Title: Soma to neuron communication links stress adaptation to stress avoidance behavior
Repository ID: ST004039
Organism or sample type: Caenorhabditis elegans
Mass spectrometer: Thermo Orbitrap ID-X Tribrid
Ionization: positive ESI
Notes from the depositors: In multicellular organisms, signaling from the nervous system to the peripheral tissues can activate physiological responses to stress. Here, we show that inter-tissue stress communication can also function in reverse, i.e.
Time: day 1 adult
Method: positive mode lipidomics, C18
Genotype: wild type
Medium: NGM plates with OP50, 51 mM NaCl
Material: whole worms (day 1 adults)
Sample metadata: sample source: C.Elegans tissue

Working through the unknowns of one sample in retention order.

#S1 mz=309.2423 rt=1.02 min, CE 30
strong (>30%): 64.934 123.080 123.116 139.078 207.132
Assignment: Composition C19H33O3+; not identified further. This scan alone may not settle the call. The spectrum may be mixed.

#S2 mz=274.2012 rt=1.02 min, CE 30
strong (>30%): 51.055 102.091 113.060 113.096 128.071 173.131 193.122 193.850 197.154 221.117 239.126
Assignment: Ion formula probably C14H28NO4+. This scan alone may not settle the call. Confidence 0.75. The spectrum may be mixed.
Fragment ions: 102.091 = C5H12NO+; 113.060 = C6H9O2+; 113.096 = C7H13O+; 128.071 = C6H10NO2+; 193.122 = C12H17O2+ loss of C2H11NO2; 197.154 = C12H21O2+ loss of C2H7NO2

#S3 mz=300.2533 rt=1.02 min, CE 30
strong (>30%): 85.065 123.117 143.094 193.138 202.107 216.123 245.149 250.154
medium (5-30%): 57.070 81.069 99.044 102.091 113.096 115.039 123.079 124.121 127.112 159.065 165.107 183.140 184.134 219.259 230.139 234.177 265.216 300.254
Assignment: Ion formula probably C17H34NO3+. This scan alone may not settle the call. Some main peaks are unassigned, so the spectrum may be mixed. The spectrum may be mixed.

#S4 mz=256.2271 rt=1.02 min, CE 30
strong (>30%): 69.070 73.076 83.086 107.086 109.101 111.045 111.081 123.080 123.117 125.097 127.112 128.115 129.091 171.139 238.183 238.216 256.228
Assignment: Ion formula probably C15H30NO2+. Confidence 0.85. The spectrum may be mixed.
Fragment ions: 69.070 = C5H9+; 83.086 = C6H11+; 109.101 = C8H13+; 111.045 = C6H7O2+; 111.081 = C7H11O+; 123.080 = C8H11O+; 123.117 = C9H15+; 125.097 = C8H13O+; 127.112 = C8H15O+; 129.091 = C7H13O2+; 238.216 = C15H28NO+ loss of H2O; 256.228 = precursor

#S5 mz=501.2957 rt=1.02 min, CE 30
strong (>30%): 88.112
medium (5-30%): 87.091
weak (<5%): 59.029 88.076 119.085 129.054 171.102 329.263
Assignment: Candidate ion formulas, none certain: C28H41N2O6+, score 0.79. Assuming C28H41N2O6+: assigned ions: 88.112 C5H14N+, 87.091 C4H11N2+.

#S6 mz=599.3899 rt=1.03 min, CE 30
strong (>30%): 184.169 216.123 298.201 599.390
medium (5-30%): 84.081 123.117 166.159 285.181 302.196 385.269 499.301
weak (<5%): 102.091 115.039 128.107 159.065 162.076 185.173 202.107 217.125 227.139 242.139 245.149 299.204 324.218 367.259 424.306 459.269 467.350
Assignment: Candidate ion formulas, none certain: C31H55N2O9+, score 0.83. Assuming C31H55N2O9+: fragments: 499.301 C25H43N2O8+, 459.269 C22H39N2O8+, 385.269 C20H37N2O5+, 302.196 C15H28NO5+, 298.201 C16H28NO4+, 285.181 C14H25N2O4+, 245.149 C11H21N2O4+, 242.139 C12H20NO4+, 216.123 C10H18NO4+, 202.107 C9H16NO4+, 184.169 C11H22NO+, 166.159 C11H20N+, 159.065 C7H11O4+, 123.117 C9H15+, 102.091 C5H12NO+, 84.081 C5H10N+.

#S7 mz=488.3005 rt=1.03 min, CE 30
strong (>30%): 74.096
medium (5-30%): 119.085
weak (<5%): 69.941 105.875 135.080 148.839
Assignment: Ion formula probably C28H42NO6+. This scan alone may not settle the call. Confidence 0.79.
Fragment ions: 74.096 = C4H12N+; 119.085 = C9H11+

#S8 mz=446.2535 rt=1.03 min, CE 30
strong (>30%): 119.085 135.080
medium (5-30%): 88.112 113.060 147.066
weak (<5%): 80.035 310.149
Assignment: Likely formula C25H32O6 ([M+NH4]+, ion C25H36NO6+). Confidence 0.87.
Fragment ions: 113.060 = C6H9O2+; 119.085 = C9H11+; 135.080 = C9H11O+; 147.066 = C6H11O4+
Chance of each structure for C25H32O6 [M+NH4]+: Cc1ccc(C2OC(C(O)CO)C3OC(c4ccc(C)c(C)c4)OC(C)C3O2)cc1C (0.13); Cc1ccc(C2OC3COC(c4ccc(C(C)C)cc4)OC3C(C(O)CO)O2)cc1C (0.09); Cc1ccc(C2OCC3OC(c4ccc(C(C)C)cc4)OC(C(O)CO)C3O2)cc1C (0.05); other (0.73)

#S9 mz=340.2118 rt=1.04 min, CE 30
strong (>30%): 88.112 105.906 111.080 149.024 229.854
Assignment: Ion formula probably C18H30NO5+. Class: Benzene and substituted derivatives. Confidence 0.83. The spectrum may be mixed.
Fragment ions: 111.080 = C7H11O+; 149.024 = C8H5O3+

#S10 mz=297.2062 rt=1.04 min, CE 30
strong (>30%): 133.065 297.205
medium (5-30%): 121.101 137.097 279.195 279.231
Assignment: Ion formula probably C17H29O4+. This scan alone may not settle the call. Confidence 0.76. The spectrum may be mixed.
Fragment ions: 121.101 = C9H13+; 133.065 = C9H9O+; 279.195 = C17H27O3+ loss of H2O; 297.205 = precursor
Chance of each structure for C17H28O4 [M+H]+: 10-Deoxymethynolide, CCC1OC(=O)C(C)C(O)C(C)CC(C)C(=O)C=CC1C (0.22); CC1CCC2C(C)C(C)OC3COC4(C)CCC1C32OO4 (0.07); CCCC1C(=O)C(C(=O)OC)C(C(C)C)C(C(C)C)C1=O (0.03); other (0.68)

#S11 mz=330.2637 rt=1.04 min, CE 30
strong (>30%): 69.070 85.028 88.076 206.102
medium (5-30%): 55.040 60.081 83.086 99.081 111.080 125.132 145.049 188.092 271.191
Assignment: Small ions: 145.049 C6H9O4+, 125.132 C9H17+, 111.080 C7H11O+, 99.081 C6H11O+, 88.076 C4H10NO+, 85.028 C4H5O2+, 83.086 C6H11+, 69.070 C5H9+, 60.081 C3H10N+. Possible markers: 85.028 (the acylcarnitine marker). The spectrum may be mixed.

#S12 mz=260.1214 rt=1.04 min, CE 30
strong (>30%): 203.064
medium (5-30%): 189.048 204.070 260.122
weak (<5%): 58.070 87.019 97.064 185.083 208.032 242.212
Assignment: Candidate ion formulas, none certain: C14H18N3S+, score 0.53. Assuming C14H18N3S+: fragment formulas: 203.064 C11H11N2S+, 189.048 C10H9N2S+.

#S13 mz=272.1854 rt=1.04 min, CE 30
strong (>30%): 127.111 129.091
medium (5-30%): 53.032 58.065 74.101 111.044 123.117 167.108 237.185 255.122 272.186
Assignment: Ion formula probably C14H26NO4+. Confidence 0.89. The spectrum may be mixed.
Fragment ions: 111.044 = C6H7O2+; 123.117 = C9H15+; 127.111 = C8H15O+; 129.091 = C7H13O2+; 272.186 = precursor

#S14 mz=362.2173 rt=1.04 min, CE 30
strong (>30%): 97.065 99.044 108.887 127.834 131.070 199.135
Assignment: Composition C17H32NO7+; not identified further. This scan alone may not settle the call. Confidence 0.95. The spectrum may be mixed.
Fragment ions: 97.065 = C6H9O+; 99.044 = C5H7O2+; 131.070 = C6H11O3+; 199.135 = C14H17N+•

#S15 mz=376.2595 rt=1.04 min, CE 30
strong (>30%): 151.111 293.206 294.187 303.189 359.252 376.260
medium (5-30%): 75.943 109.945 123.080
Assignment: Ion formula probably C21H34N3O3+. This scan alone may not settle the call.

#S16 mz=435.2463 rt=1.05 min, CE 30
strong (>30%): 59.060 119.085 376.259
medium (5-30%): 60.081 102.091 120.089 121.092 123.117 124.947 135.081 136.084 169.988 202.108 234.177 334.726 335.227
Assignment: Small ions: 119.085 C9H11+, 102.091 C5H12NO+, 60.081 C3H10N+, 59.060 C2H7N2+. The spectrum may be mixed.

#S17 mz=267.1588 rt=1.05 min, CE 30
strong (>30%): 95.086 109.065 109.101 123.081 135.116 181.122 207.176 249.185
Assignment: Ion formula probably C15H23O4+. Confidence 0.65. The spectrum may be mixed.
Fragment ions: 95.086 = C7H11+; 109.065 = C7H9O+; 109.101 = C8H13+; 123.081 = C8H11O+; 135.116 = C10H15+; 181.122 = C11H17O2+ loss of C4H6O2
Chance of each structure for C15H22O4 [M+H]+: Sambucinol, CC1=CC23OC4C(O)CC(C)(C4(CO)O2)C3(C)CC1 (0.44); other (0.56)

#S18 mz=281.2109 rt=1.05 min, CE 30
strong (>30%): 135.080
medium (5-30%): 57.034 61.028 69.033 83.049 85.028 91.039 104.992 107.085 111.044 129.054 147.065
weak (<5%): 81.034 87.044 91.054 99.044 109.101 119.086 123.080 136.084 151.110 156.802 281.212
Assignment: Ion formula probably C17H29O3+. Confidence 0.74. The spectrum may be mixed.
Fragment ions: 57.034 = C3H5O+; 61.028 = C2H5O2+; 69.033 = C4H5O+; 83.049 = C5H7O+; 85.028 = C4H5O2+; 91.039 = C3H7O3+; 107.085 = C8H11+; 111.044 = C6H7O2+; 119.086 = C9H11+; 129.054 = C6H9O3+; 135.080 = C9H11O+; 281.212 = precursor
Chance of each structure for C17H28O3 [M+H]+: Dihydropanaxacol, CCCCCCCC(O)C(O)CC#CC#CC(O)CC (0.12); other (0.88)

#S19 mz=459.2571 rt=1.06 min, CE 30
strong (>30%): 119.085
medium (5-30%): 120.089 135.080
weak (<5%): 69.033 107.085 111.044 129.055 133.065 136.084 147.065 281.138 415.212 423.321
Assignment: Small ions: 135.080 C9H11O+, 119.085 C9H11+.
